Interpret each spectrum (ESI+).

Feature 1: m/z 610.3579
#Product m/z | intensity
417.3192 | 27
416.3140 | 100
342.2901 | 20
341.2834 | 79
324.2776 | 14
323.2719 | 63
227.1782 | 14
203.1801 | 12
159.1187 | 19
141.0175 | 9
Assigned ions: 416.3140 C26H42NO3+, 341.2834 C24H37O+. [M+H]+ of C32H51NO10; a weak lead is CC(CCC(=O)NCC(=O)O)C1CCC2C3CCC4CC(OC5OC(C(=O)O)C(O)C(O)C5O)CCC4(C)C3CCC12C or something close to it. Class: Steroids and steroid derivatives. Observed at 4.9 min.
Structure candidates for C32H51NO10 [M+H]+, most likely first: CC(CCC(=O)NCC(=O)O)C1CCC2C3CCC4CC(OC5OC(C(=O)O)C(O)C(O)C5O)CCC4(C)C3CCC12C: 56%; something else: 44%

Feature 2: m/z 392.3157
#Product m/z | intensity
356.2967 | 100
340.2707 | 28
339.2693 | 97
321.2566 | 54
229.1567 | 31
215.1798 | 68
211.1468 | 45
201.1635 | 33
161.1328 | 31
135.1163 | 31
Ion formula C24H42NO3+; adduct and structure open. Observed at 5.1 min.

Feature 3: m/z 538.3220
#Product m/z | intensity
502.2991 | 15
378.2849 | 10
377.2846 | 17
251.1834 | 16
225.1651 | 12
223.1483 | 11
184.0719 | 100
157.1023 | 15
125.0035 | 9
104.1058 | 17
Unassigned. Observed at 5.1 min.

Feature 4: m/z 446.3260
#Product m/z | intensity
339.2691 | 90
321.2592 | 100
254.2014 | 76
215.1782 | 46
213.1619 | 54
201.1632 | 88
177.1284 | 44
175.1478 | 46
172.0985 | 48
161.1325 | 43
Tentative composition C27H44NO4+. This ion alone may not settle the call. Observed at 5.3 min.

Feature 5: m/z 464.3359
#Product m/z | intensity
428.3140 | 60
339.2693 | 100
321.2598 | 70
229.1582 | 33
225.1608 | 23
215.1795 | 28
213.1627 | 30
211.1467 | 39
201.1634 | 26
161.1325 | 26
Neutral losses: 2 H2O to 428.3140. Tentative composition C27H46NO5+. This ion alone may not settle the call. Observed at 5.4 min.

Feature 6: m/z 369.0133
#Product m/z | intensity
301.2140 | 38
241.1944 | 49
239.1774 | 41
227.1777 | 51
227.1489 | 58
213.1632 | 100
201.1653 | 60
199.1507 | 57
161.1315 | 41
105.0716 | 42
No confident match or formula. Observed at 5.5 min.

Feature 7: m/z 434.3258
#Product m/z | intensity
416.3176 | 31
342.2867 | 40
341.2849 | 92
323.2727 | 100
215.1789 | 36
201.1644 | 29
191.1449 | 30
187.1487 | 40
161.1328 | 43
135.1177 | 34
Main product ions: 341.2849 C24H37O+, 323.2727 C24H35+, 161.1328 C12H17+. [M+H]+ of C26H43NO4; best candidate, uncertain: Glycolithocholic acid, CC(CCC(=O)NCC(=O)O)C1CCC2C3CCC4CC(O)CCC4(C)C3CCC12C. Class: Steroids and steroid derivatives. Observed at 5.7 min.
Structure candidates for C26H43NO4 [M+H]+, most likely first: Glycolithocholic acid, CC(CCC(=O)NCC(=O)O)C1CCC2C3CCC4CC(O)CCC4(C)C3CCC12C: 62%; CC(CCC(=O)O)C1CCC2C3CCC4CC(OC(=O)CN)CCC4(C)C3CCC12C: 5%; something else: 33%

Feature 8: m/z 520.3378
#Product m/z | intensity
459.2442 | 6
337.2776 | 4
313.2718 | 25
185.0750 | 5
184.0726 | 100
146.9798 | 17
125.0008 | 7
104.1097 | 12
Candidate ion formulas, none certain: C28H46N3O6+ (57% of fragment height). Observed at 5.7 min.

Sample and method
Organism listed for the study: Chordata
Mass spectrometer: maXis
This injection: method: C18 reverse phase, ESI positive, maXis Impact HD; animal group: reptile; health: no disease reported; extract: methanol (100%); material: feces (bile acid extract)
Study: TEST Bile Acids
Accession: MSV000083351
